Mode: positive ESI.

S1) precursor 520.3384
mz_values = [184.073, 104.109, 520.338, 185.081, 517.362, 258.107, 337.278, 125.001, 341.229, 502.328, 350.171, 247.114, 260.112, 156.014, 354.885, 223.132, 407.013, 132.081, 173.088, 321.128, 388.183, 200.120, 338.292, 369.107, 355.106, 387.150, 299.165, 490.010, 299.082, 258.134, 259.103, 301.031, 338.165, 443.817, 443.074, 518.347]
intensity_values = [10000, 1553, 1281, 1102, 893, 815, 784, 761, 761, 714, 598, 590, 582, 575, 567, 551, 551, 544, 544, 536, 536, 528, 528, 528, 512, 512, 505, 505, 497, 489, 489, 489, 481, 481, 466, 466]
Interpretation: Tentatively the lipid LPC 18:2 (C26H50NO7P, [M+H]+). Retention 531 s.

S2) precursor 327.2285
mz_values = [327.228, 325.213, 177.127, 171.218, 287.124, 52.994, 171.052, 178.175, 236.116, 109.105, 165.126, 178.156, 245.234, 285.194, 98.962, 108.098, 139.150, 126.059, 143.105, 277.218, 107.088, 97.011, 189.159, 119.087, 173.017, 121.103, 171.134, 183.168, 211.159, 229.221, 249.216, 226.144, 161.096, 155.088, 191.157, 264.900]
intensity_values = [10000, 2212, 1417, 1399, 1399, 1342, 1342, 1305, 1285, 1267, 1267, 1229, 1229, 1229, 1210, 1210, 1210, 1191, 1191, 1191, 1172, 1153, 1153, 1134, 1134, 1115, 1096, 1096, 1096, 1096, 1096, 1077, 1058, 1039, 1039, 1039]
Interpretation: Tentative composition C20H32NaO2+. This scan alone may not settle the call. Some main peaks are unassigned, so the spectrum may be mixed. Retention 589 s.

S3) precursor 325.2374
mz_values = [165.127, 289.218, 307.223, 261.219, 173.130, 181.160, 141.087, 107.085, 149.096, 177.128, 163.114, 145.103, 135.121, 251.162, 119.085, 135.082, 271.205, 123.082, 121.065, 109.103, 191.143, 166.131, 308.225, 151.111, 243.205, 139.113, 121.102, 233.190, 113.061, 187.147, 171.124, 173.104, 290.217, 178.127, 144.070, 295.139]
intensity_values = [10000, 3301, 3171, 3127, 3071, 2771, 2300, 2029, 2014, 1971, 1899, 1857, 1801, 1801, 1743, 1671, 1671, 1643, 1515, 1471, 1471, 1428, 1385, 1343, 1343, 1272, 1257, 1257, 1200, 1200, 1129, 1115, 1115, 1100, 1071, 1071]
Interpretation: Composition C19H33O4+; not identified further. Retention 542 s.

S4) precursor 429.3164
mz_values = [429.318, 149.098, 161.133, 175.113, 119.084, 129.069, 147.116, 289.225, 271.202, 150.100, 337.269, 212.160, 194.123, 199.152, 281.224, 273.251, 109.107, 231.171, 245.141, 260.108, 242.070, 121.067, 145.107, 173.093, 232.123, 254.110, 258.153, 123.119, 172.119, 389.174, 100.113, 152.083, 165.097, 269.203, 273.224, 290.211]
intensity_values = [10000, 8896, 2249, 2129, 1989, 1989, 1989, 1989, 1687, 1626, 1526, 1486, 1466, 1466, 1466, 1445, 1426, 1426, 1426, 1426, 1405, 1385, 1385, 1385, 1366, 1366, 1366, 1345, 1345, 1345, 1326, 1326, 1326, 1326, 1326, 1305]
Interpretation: Fragments with one fitting formula: 161.133 C12H17+, 129.069 C10H9+, 100.113 C6H14N+. Retention 596 s.

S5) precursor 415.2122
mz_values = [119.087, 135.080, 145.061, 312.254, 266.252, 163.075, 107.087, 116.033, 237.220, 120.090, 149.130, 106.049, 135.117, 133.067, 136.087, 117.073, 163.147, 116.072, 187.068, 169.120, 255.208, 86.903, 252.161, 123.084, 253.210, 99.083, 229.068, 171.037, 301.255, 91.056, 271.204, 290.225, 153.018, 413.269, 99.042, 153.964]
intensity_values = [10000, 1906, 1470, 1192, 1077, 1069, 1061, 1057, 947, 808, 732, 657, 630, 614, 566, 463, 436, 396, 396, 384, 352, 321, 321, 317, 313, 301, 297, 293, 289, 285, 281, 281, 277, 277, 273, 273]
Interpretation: C24H31O6+; most likely C24H30O6 as [M+H]+. No structure assigned. Some main peaks are unassigned, so the spectrum may be mixed. Retention 531 s.

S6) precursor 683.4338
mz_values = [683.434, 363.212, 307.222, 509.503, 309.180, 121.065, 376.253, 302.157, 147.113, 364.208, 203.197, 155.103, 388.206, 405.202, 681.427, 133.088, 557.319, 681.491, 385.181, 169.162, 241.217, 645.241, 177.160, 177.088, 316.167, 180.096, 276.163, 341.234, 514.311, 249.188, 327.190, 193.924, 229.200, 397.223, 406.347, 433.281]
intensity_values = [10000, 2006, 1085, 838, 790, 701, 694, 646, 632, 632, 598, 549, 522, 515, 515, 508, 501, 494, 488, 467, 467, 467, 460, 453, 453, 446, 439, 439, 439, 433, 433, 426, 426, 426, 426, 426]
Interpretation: Fragments with one fitting formula: 147.113 C6H15N2O2+, 121.065 C8H9O+. Retention 605 s.

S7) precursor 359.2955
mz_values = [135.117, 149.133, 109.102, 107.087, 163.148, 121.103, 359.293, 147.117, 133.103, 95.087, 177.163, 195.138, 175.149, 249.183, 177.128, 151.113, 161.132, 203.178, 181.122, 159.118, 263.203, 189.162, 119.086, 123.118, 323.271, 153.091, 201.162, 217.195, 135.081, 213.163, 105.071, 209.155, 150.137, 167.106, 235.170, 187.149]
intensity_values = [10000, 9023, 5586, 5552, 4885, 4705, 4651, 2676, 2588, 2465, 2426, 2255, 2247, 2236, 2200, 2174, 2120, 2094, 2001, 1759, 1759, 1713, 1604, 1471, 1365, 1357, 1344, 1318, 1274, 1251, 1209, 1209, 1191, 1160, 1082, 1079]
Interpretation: [M+H-H2O]+ of C24H40O3; best candidate, uncertain: Lithocholic acid, CC(CCC(=O)O)C1CCC2C3CCC4CC(O)CCC4(C)C3CCC12C. Retention 600 s.
Ranked candidates for C24H40O3 [M+H-H2O]+: 0.59 Lithocholic acid, CC(CCC(=O)O)C1CCC2C3CCC4CC(O)CCC4(C)C3CCC12C | 0.04 CC(CCC(=O)O)C1CCC2C3CCC4CCCC(O)C4(C)C3CCC12C | 0.03 7alpha-Hydroxy-5beta-cholan-24-oic Acid, CC(CCC(=O)O)C1CCC2C3C(O)CC4CCCCC4(C)C3CCC12C | 0.34 not listed

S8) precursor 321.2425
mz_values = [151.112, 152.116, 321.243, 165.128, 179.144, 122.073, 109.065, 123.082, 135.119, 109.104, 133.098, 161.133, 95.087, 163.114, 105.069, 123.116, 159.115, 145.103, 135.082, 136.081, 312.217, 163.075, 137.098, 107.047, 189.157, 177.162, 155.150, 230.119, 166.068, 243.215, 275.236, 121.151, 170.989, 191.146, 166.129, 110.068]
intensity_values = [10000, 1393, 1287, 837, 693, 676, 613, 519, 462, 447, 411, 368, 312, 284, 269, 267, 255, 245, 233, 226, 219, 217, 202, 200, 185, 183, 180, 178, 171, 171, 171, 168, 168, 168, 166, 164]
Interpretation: Composition C20H33O3+; not identified further. This scan alone may not settle the call. Retention 565 s.
Ranked candidates for C20H32O3 [M+H]+: 0.31 12,15-Epoxy-13,14-dimethyloctadeca-12,14,16-trienoic acid, CC=Cc1oc(CCCCCCCCCCC(=O)O)c(C)c1C | 0.06 CC1=CC(=O)CC2C1(C)CCC(C)C2(C)CCC(C)CC(=O)O | 0.06 6-Oxocativic acid, CC1=CC(=O)C2C(C)(C)CCCC2(C)C1CCC(C)CC(=O)O | 0.57 not listed

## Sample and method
Sample origin: Homo sapiens
Mass spectrometer: maXis
Study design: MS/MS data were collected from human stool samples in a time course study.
Method: maXis instrument, MS/MS
Material: stool
Project: Human Stool Study from Human Stool
